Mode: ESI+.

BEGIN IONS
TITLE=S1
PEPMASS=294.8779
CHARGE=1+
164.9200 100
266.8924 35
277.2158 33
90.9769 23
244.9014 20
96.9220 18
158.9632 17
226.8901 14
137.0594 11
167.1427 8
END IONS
No confident match or formula. The spectrum may be mixed. Eluted at 22.9 min. Energy setting: 25.

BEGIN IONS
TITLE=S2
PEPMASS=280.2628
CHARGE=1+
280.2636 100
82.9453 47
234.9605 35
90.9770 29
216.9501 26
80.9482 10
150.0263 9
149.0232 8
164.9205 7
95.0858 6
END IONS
Ion formula probably C18H34NO+. The call may need more than this one scan. Eluted at 22.9 min. Energy setting: 25.

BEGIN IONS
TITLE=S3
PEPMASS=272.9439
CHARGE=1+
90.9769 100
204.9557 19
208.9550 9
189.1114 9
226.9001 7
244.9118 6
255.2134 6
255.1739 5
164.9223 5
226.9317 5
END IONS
Likely inorganic or metal-containing ion. Eluted at 23.2 min. Energy setting: 25.

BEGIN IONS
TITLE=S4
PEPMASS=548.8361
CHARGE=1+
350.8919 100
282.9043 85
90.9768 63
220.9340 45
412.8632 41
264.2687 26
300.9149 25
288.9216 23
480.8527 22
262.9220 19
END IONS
Likely inorganic or metal-containing ion. Eluted at 23.0 min. Energy setting: 25.

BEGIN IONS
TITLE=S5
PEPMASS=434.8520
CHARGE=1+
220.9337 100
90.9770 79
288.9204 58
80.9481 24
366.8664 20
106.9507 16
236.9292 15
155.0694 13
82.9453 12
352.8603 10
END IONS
Not annotated. Eluted at 23.0 min. Energy setting: 25.

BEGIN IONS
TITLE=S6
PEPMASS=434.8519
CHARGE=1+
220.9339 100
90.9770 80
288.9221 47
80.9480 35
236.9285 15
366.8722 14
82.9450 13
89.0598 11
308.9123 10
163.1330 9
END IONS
Fragments with one fitting formula: 163.1330 C8H19O3+, 89.0598 C4H9O2+. Eluted at 23.5 min. Energy setting: 25.

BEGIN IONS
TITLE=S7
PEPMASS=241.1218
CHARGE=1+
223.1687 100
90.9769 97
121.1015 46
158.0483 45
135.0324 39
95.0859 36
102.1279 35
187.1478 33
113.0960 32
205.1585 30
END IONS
Fragments with one fitting formula: 121.1015 C9H13+, 113.0960 C7H13O+, 102.1279 C6H16N+, 95.0859 C7H11+. The spectrum may be mixed. Eluted at 23.2 min. Energy setting: 25.

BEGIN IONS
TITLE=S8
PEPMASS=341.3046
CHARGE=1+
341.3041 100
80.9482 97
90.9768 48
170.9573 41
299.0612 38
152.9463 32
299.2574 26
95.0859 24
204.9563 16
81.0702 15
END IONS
Ion formula probably C21H41O3+. The call may need more than this one scan. Much of the strong signal is not assigned to this ion. The spectrum may be mixed. Eluted at 22.9 min. Energy setting: 25.

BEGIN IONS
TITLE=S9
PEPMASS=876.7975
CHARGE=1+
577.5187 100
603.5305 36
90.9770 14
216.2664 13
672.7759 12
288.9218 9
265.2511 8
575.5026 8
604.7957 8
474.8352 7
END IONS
Ion formula probably C55H106NO6+. Eluted at 22.7 min. Energy setting: 25.

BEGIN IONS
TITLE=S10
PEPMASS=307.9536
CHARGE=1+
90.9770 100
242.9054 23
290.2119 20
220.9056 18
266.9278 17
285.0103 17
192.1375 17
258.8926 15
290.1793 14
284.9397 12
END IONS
Likely inorganic or metal-containing ion. Eluted at 22.9 min. Energy setting: 25.

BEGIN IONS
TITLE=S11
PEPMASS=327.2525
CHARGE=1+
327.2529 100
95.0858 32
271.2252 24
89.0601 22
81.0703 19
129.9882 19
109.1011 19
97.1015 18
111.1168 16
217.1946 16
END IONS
Tentatively the lipid MG 16:2 (C19H34O4, [M+H]+). Eluted at 23.1 min. Energy setting: 25.

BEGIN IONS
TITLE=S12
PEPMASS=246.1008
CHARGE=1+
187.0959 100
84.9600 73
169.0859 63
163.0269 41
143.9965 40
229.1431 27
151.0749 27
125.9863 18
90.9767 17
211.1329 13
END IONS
Unassigned. The spectrum may be mixed. Eluted at 23.4 min. Energy setting: 25.

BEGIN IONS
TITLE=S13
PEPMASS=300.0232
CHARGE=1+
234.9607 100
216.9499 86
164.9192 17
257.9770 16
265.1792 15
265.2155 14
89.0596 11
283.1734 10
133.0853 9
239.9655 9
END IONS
Fragments with one fitting formula: 89.0596 C4H9O2+. The spectrum may be mixed. Eluted at 22.9 min. Energy setting: 25.

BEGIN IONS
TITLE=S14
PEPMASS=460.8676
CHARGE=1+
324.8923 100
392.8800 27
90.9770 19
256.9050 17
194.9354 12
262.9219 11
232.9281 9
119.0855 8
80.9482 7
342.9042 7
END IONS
Likely inorganic or metal-containing ion. Eluted at 23.1 min. Energy setting: 25.

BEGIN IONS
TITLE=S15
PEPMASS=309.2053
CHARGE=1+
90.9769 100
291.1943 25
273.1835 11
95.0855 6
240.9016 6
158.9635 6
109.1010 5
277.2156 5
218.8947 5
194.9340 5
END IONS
Ion formula probably C18H29O4+. This ion alone may not settle the call. Much of the strong signal is not assigned to this ion. Eluted at 23.3 min. Energy setting: 25.

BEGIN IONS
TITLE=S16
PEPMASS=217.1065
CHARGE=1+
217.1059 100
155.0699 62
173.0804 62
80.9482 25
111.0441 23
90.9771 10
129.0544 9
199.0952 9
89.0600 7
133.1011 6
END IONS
Main product ions: 173.0804 C8H13O4+, 155.0699 C8H11O3+, 111.0441 C6H7O2+. C10H17O5+; most likely C10H16O5 as [M+H]+. No structure assigned. Eluted at 22.9 min. Energy setting: 25.
Chance of each structure: Lactone G (AA-DEG), O=C1CCCCC(=O)OCCOCCO1 as [M+H]+ 0.29; bis(2-hydroxyethyl) hexanedioate, O=C(CCCCC(=O)OCCO)OCCO as [M+H-H2O]+ 0.05; other 0.66

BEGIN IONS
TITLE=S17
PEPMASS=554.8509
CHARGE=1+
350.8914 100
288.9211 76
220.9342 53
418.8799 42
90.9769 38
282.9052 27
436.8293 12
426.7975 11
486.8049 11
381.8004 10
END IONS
Likely inorganic or metal-containing ion. Eluted at 22.7 min. Energy setting: 25.

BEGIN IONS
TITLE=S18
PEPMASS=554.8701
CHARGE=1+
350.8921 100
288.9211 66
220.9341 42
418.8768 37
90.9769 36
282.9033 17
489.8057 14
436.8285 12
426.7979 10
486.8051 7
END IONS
Likely inorganic or metal-containing ion. Eluted at 22.8 min. Energy setting: 25.

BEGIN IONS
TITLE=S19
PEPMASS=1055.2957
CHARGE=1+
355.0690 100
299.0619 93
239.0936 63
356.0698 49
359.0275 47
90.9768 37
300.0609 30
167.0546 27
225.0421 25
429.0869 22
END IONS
Likely siloxane background ion. Eluted at 23.6 min. Energy setting: 25.

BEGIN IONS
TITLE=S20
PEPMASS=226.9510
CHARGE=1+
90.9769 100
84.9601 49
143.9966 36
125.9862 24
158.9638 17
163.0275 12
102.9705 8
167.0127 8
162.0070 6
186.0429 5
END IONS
Likely inorganic or metal-containing ion. The spectrum may be mixed. Eluted at 23.3 min. Energy setting: 25.

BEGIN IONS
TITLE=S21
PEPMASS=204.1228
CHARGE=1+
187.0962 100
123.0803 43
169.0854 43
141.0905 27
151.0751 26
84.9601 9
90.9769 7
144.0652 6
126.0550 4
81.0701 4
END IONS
Mass differences fit NH3 to 187.0962, H2O + NH3 to 169.0854. C9H18NO4+; most likely C9H14O4 as [M+NH4]+. No structure assigned. Eluted at 23.0 min. Energy setting: 25.

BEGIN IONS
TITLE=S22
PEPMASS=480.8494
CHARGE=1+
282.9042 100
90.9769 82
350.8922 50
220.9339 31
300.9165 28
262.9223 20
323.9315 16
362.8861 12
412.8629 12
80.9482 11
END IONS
Likely inorganic or metal-containing ion. Eluted at 23.4 min. Energy setting: 25.

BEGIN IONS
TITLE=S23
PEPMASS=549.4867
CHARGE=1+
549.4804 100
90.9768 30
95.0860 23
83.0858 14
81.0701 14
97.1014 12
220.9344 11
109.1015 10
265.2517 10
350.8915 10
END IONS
Fragments with one fitting formula: 109.1015 C8H13+, 97.1014 C7H13+, 95.0860 C7H11+, 83.0858 C6H11+, 81.0701 C6H9+. Eluted at 23.1 min. Energy setting: 25.

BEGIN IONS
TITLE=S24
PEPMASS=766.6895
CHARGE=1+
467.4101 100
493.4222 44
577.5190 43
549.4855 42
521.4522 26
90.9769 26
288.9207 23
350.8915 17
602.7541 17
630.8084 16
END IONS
Ion formula C47H92NO6+; adduct and structure open. This scan alone may not settle the call. Eluted at 23.4 min. Energy setting: 25.

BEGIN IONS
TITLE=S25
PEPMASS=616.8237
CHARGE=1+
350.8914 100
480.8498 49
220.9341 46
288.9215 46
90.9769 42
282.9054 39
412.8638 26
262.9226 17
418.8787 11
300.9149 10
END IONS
Likely inorganic or metal-containing ion. Eluted at 23.3 min. Energy setting: 25.

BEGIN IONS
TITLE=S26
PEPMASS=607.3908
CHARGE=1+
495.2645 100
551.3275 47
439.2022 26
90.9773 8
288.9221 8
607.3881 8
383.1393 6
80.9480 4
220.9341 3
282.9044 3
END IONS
C38H56O4P+; most likely C38H55O4P as [M+H]+. No structure assigned. Eluted at 23.5 min. Energy setting: 25.

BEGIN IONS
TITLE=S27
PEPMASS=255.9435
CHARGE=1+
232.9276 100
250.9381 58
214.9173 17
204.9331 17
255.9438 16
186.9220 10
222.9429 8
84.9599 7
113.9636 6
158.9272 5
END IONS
Likely inorganic or metal-containing ion. The spectrum may be mixed. Eluted at 23.6 min. Energy setting: 25.

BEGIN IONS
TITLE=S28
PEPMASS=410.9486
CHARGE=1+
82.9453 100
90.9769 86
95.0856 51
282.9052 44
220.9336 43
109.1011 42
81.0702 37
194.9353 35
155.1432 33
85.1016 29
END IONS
Fragments with one fitting formula: 155.1432 C10H19O+, 109.1011 C8H13+, 95.0856 C7H11+, 85.1016 C6H13+, 81.0702 C6H9+. Eluted at 22.7 min. Energy setting: 25.

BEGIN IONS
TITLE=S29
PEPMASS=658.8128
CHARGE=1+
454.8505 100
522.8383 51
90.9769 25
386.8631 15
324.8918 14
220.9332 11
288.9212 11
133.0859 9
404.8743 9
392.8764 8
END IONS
Likely inorganic or metal-containing ion. Eluted at 23.2 min. Energy setting: 25.

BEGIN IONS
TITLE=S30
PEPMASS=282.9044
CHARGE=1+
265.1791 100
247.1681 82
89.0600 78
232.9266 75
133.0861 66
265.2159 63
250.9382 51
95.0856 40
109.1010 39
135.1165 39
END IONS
Not annotated. The spectrum may be mixed. Eluted at 23.6 min. Energy setting: 25.

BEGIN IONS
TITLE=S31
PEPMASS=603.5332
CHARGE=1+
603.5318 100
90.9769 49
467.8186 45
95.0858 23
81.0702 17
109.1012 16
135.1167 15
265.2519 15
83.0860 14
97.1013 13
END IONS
Peaks explained: 135.1167 C10H15+, 109.1012 C8H13+, 95.0858 C7H11+, 81.0702 C6H9+. Ion formula probably C39H71O4+. Eluted at 22.9 min. Energy setting: 25.

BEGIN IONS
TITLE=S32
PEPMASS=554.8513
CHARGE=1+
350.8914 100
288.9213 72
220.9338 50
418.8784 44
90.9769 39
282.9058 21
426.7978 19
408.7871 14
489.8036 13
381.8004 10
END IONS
Likely inorganic or metal-containing ion. Eluted at 23.5 min. Energy setting: 25.

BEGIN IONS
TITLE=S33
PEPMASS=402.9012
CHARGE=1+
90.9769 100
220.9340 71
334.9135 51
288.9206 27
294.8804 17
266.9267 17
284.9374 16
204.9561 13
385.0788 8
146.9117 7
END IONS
Likely inorganic or metal-containing ion. Eluted at 23.0 min. Energy setting: 25.

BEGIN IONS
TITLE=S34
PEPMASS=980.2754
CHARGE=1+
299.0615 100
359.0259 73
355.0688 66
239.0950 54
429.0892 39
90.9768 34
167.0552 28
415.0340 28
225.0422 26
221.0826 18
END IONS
Likely siloxane background ion. Eluted at 23.7 min. Energy setting: 25.

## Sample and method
Organism: Homo sapiens
Mass spectrometer: ABI Sciex 6600 TripleTOF
Strain: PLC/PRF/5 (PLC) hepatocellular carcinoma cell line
Material: Cultured cells
Genotype: circLARP2 knockout
Sample: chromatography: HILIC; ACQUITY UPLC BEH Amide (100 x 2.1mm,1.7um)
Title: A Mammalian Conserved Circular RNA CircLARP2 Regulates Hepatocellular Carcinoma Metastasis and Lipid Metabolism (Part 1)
